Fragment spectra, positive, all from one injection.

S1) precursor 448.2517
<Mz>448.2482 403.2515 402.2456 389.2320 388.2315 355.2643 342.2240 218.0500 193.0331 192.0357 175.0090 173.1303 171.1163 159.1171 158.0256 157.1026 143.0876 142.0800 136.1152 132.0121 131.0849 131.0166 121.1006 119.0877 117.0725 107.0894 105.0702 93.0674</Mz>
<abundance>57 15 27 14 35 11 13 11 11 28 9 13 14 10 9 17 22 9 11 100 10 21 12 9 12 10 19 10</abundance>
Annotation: Losses from the precursor: CH2O2 to 402.2456, C2H4O2 to 388.2315. By mass alone: 159.1171 C12H15+, 157.1026 C12H13+, 105.0702 C8H9+. Retention 509 s.

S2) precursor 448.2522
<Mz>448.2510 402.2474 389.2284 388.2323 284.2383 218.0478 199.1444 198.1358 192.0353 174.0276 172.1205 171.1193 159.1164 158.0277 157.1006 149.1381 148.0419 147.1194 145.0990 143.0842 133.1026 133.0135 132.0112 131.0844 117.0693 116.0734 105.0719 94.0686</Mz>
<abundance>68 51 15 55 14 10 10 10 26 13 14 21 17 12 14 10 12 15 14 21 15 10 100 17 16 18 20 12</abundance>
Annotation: Best ion formula, uncertain: C25H38NO4S+. Estimated probability 0.56. Retention 507 s.
Fragment ions: 117.0693: C9H9+ | 132.0112: C4H6NO2S+ | 133.1026: C10H13+ | 157.1006: C12H13+ | 158.0277: C6H8NO2S+ | 159.1164: C12H15+ | 218.0478: C8H12NO4S+ | 284.2383: C20H30N+ | 388.2323: C23H34NO2S+ loss of C2H4O2 | 402.2474: C24H36NO2S+ loss of CH2O2 | 448.2510: C25H38NO4S+ (precursor)

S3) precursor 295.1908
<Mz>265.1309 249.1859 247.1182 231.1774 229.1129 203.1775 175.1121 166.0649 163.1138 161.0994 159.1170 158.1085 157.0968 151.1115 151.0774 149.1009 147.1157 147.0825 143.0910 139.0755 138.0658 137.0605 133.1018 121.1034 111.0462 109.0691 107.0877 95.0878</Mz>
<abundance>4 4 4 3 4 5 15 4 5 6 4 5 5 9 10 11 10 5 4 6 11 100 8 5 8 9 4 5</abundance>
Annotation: Ion C17H27O4+, likely [M+H]+ of C17H26O4; structure open. Estimated probability 0.79. Retention 512 s.
Fragment ions: 133.1018: C10H13+ | 137.0605: C8H9O2+ | 139.0755: C8H11O2+ | 151.1115: C10H15O+ | 175.1121: C12H15O+

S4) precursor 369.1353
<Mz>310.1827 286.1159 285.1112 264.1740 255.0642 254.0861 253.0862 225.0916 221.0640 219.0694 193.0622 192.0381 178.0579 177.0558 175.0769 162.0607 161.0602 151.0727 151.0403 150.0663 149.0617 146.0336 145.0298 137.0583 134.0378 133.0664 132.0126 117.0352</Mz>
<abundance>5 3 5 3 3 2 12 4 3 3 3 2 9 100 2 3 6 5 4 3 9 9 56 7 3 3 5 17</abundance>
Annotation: Ion C21H21O6+, likely [M+H]+ of C21H20O6; structure open. A better scan would help confirm this. Estimated probability 0.82. Retention 430 s.
Fragment ions: 145.0298: C9H5O2+ | 161.0602: C10H9O2+ | 177.0558: C10H9O3+ | 225.0916: C15H13O2+ | 253.0862: C16H13O3+ | 285.1112: C17H17O4+ loss of C4H4O2

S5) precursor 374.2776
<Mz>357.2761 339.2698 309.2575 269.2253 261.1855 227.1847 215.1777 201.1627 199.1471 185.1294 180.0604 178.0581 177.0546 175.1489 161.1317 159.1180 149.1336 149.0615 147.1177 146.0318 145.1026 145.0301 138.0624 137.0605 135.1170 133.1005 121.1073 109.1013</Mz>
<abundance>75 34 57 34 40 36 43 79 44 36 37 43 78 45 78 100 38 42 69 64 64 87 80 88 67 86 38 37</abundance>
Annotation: Ion formula C24H37O3+; adduct and structure open. What was isolated is the M+1 isotope of that ion. Retention 474 s.

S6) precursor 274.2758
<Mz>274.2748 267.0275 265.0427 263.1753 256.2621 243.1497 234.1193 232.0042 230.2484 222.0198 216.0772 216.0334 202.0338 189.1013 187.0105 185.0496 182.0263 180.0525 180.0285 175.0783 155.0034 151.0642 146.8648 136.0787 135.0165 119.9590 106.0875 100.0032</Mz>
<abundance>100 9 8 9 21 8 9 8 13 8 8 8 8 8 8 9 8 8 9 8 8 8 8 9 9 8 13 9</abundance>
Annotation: Best ion formula, uncertain: C16H36NO2+. A better scan would help confirm this. Retention 430 s.

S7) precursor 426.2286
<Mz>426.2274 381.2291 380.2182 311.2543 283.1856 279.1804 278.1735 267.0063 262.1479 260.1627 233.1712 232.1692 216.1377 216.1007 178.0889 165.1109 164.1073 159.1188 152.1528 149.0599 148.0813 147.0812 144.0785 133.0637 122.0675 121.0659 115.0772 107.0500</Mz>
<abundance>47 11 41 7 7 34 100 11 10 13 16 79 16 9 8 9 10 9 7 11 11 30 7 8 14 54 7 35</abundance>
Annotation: Ion C25H32NO5+, likely [M+H]+ of C25H31NO5; structure open. Estimated probability 0.70. Retention 445 s.
Fragment ions: 107.0500: C7H7O+ | 121.0659: C8H9O+ | 147.0812: C10H11O+ | 149.0599: C9H9O2+ | 164.1073: C10H14NO+ | 216.1377: C14H18NO+ | 232.1692: C15H22NO+ | 381.2291: C24H31NO3+• | 426.2274: C25H32NO5+ (precursor)

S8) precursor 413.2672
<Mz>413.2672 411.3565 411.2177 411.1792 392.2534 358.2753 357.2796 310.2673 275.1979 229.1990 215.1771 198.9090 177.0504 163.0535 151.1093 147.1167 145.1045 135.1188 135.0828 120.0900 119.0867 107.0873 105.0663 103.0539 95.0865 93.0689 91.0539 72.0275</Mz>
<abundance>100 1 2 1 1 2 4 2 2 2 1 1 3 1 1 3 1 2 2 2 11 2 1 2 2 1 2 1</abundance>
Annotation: Ion C24H38NaO4+, likely [M+Na]+ of C24H38O4; structure open. A better scan would help confirm this. Estimated probability 0.76. Retention 473 s.
Fragment ions: 91.0539: C7H7+ | 95.0865: C7H11+ | 103.0539: C8H7+ | 119.0867: C9H11+ | 147.1167: C11H15+ | 151.1093: C8H16NaO+ | 275.1979: C16H28NaO2+ | 310.2673: C23H34+• | 413.2672: C24H38NaO4+ (precursor)
Structure candidates for C24H38O4 [M+Na]+, most likely first: 0.23 Apocholic acid, CC(CCC(=O)O)C1CCC2=C3CCC4CC(O)CCC4(C)C3CC(O)C21C | 0.08 3alpha,12beta-Dihydroxy-5beta-chol-6-en-24-oic Acid, CC(CCC(=O)O)C1CCC2C3C=CC4CC(O)CCC4(C)C3CC(O)C12C | 0.05 3beta,19-Dihydroxychol-5-en-24-oic Acid, CC(CCC(=O)O)C1CCC2C3CC=C4CC(O)CCC4(CO)C3CCC12C | 0.64 none of these

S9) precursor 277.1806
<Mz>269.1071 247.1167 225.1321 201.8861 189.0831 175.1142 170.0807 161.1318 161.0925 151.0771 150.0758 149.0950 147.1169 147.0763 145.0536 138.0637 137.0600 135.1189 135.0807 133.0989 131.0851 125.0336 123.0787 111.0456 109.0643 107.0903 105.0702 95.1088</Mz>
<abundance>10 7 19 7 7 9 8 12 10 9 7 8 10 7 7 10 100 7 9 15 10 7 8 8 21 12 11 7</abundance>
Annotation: Best ion formula, uncertain: C17H25O3+. Estimated probability 0.87. Retention 511 s.
Fragment ions: 105.0702: C8H9+ | 109.0643: C7H9O+ | 131.0851: C10H11+ | 135.0807: C9H11O+ | 137.0600: C8H9O2+ | 147.1169: C11H15+ | 161.1318: C12H17+

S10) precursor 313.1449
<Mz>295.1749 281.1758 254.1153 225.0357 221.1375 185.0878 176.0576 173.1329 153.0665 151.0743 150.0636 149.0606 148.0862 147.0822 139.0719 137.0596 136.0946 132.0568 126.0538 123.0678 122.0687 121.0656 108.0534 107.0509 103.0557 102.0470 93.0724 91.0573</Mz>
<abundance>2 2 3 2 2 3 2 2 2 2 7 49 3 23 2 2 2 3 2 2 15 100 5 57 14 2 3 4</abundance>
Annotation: Best ion formula, uncertain: C19H21O4+. This ion alone may not settle the call. Estimated probability 0.65. Retention 450 s.
Fragment ions: 121.0656: C8H9O+ | 149.0606: C9H9O2+

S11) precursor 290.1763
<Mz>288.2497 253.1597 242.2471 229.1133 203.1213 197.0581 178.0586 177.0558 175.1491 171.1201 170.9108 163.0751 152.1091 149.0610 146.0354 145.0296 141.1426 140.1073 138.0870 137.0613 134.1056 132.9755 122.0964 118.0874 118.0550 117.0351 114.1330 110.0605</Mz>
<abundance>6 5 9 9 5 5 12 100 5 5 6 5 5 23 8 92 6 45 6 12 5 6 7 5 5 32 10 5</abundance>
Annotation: Best ion formula, uncertain: C17H24NO3+. Estimated probability 0.80. Retention 432 s.
Fragment ions: 110.0605: C6H8NO+ | 118.0874: C5H12NO2+ | 122.0964: C8H12N+ | 140.1073: C8H14NO+ | 145.0296: C9H5O2+ | 149.0610: C9H9O2+ | 163.0751: C10H11O2+ | 175.1491: C13H19+ | 177.0558: C10H9O3+

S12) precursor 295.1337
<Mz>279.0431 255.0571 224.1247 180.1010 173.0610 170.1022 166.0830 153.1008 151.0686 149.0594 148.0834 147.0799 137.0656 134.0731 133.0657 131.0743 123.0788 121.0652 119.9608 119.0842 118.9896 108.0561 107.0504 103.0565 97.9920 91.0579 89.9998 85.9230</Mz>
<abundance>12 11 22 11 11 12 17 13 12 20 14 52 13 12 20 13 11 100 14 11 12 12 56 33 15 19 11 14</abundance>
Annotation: Ion C19H19O3+, likely [M+H]+ of C19H18O3; structure open. Some main peaks are unassigned, so the spectrum may be mixed. Retention 448 s.

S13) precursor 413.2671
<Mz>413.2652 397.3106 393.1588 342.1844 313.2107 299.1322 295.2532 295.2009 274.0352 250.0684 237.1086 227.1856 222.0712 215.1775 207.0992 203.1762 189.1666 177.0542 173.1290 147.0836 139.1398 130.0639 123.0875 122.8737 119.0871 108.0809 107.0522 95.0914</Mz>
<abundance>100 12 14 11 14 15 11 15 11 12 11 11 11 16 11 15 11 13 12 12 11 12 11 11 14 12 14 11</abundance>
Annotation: Best ion formula, uncertain: C24H38NaO4+. A better scan would help confirm this. Some main peaks are unassigned, so the spectrum may be mixed. Retention 445 s.

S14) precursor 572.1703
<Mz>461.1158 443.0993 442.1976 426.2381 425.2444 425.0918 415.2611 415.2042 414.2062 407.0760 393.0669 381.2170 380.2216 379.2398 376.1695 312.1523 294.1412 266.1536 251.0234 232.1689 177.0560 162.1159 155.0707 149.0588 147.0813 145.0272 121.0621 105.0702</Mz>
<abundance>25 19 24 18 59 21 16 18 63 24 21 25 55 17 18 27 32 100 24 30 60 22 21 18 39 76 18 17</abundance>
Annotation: By mass alone: 105.0702 C8H9+. Retention 479 s.

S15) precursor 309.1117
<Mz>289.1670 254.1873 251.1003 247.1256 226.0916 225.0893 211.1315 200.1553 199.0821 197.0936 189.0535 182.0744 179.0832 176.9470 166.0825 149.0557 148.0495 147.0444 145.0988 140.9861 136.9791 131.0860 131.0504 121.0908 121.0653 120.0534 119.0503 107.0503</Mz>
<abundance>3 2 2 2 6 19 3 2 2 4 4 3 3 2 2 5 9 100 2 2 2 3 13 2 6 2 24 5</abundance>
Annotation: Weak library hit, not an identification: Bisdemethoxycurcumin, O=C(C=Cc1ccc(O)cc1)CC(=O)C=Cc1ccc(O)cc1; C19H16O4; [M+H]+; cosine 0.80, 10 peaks. By mass alone: 107.0503 C7H7O+. Retention 464 s.

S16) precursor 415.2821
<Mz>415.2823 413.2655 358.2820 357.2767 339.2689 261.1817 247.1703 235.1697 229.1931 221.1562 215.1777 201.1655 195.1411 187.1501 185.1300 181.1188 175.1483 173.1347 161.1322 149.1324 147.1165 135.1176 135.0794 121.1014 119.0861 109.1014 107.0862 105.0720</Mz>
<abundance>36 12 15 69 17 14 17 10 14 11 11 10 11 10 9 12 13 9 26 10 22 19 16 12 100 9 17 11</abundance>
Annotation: Tentatively Deoxycholic acid, CC(CCC(=O)O)C1CCC2C3CCC4CC(O)CCC4(C)C3CC(O)C12C or a related isomer (C24H40O4, [M+Na]+). Likely class: Steroids and steroid derivatives. Estimated probability 0.52. Retention 467 s.
Fragment ions: 107.0862: C8H11+ | 109.1014: C8H13+ | 119.0861: C9H11+ | 121.1014: C9H13+ | 135.0794: C7H12NaO+ | 135.1176: C10H15+ | 147.1165: C11H15+ | 149.1324: C11H17+ | 161.1322: C12H17+ | 175.1483: C13H19+ | 201.1655: C15H21+ | 235.1697: C15H23O2+ | 247.1703: C16H23O2+ | 261.1817: C15H26NaO2+ | 357.2767: C22H38NaO2+ loss of C2H2O2 | 415.2823: C24H40NaO4+ (precursor)
Structure candidates for C24H40O4 [M+Na]+, most likely first: 0.26 Deoxycholic acid, CC(CCC(=O)O)C1CCC2C3CCC4CC(O)CCC4(C)C3CC(O)C12C | 0.10 1beta,3alpha-Dihydroxy-5beta-cholan-24-oic Acid, CC(CCC(=O)O)C1CCC2C3CCC4CC(O)CC(O)C4(C)C3CCC12C | 0.08 CC(CCC(=O)O)C1CCC2C3CCC4CC(O)CCC4(C)C3C(O)CC12C | 0.07 3beta,4beta-Dihydroxy-5beta-cholan-24-oic acid, CC(CCC(=O)O)C1CCC2C3CCC4C(O)C(O)CCC4(C)C3CCC12C | 0.07 ChenoDeoxyCholic acid, CC(CCC(=O)O)C1CCC2C3C(O)CC4CC(O)CCC4(C)C3CCC12C | 0.42 none of these

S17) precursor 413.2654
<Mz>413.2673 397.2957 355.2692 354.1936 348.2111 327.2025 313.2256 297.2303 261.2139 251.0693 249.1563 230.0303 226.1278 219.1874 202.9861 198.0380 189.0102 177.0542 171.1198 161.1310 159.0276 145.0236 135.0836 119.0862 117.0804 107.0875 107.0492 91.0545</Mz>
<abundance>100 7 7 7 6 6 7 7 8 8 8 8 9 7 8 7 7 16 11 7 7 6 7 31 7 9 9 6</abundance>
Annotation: Best ion formula, uncertain: C24H38NaO4+. A better scan would help confirm this. Retention 451 s.

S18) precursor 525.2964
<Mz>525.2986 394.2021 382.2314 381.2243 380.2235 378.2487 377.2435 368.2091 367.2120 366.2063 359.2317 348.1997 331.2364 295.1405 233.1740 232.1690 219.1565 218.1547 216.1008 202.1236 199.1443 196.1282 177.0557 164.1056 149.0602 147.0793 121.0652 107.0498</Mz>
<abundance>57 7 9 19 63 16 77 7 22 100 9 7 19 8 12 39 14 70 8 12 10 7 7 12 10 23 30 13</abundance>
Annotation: Ion C30H41N2O6+, likely [M+H]+ of C30H40N2O6; structure open. Estimated probability 0.75. Retention 453 s.
Fragment ions: 107.0498: C7H7O+ | 121.0652: C8H9O+ | 149.0602: C9H9O2+ | 177.0557: C10H9O3+ | 199.1443: C10H19N2O2+ | 202.1236: C13H16NO+ | 218.1547: C14H20NO+ | 232.1690: C15H22NO+ | 366.2063: C23H28NO3+ | 377.2435: C21H33N2O4+ | 380.2235: C24H30NO3+ | 394.2021: C24H28NO4+ | 525.2986: C30H41N2O6+ (precursor)

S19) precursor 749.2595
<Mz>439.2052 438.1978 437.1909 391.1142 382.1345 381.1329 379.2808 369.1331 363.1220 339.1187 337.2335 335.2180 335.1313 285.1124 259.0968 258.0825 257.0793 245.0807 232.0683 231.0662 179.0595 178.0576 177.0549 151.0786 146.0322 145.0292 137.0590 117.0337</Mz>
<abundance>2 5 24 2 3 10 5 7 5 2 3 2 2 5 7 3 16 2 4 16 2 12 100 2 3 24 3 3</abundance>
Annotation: Best ion formula, uncertain: C43H41O12+. Estimated probability 0.53. Retention 495 s.
Fragment ions: 145.0292: C9H5O2+ | 177.0549: C10H9O3+ | 231.0662: C13H11O4+ | 259.0968: C15H15O4+ | 285.1124: C17H17O4+ | 363.1220: C22H19O5+ | 369.1331: C21H21O6+ | 381.1329: C22H21O6+ | 437.1909: C33H25O+

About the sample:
Organism or sample type: Homo sapiens
Mass spectrometer: maXis
Study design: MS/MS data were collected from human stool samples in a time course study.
This injection: method: maXis instrument, MS/MS; material: stool
Study: Human Stool Study from Human Stool
Repository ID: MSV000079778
